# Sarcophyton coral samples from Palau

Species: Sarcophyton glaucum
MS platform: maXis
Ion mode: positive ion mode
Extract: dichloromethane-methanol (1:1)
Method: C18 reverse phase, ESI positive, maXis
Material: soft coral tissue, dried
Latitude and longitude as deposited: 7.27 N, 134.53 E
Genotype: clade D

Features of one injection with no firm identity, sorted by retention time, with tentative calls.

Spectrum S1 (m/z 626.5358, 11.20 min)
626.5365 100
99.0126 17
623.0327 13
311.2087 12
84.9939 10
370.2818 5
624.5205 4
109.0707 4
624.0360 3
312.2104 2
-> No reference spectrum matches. No formula scored well.

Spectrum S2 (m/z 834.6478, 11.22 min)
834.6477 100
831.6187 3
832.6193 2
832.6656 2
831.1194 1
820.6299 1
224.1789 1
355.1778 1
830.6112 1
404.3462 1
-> Best ion formula, uncertain: C47H89NNaO9+. This ion alone may not settle the call.

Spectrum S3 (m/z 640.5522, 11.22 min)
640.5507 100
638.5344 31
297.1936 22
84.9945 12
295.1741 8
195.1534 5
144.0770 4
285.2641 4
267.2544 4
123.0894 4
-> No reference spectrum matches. No formula scored well. Low-mass fragments fit 144.0770 C5H10N3O2+.

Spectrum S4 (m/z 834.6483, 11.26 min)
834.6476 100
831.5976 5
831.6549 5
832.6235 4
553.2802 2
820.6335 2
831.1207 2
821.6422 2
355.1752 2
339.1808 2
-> Best ion formula, uncertain: C47H89NNaO9+. This ion alone may not settle the call.

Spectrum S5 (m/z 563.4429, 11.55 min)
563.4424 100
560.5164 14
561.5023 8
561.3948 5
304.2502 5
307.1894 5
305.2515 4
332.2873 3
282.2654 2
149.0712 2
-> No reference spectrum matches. No formula scored well.

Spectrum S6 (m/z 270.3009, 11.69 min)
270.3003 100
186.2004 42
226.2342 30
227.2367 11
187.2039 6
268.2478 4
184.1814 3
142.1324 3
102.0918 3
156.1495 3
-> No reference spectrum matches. No formula scored well.

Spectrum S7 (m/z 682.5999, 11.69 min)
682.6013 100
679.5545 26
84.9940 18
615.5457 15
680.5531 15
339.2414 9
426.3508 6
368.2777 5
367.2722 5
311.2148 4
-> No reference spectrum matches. No formula scored well.

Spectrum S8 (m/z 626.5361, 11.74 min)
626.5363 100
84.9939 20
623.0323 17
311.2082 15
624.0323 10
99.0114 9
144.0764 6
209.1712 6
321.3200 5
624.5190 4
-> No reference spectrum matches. No formula scored well. Low-mass fragments fit 144.0764 C5H10N3O2+.
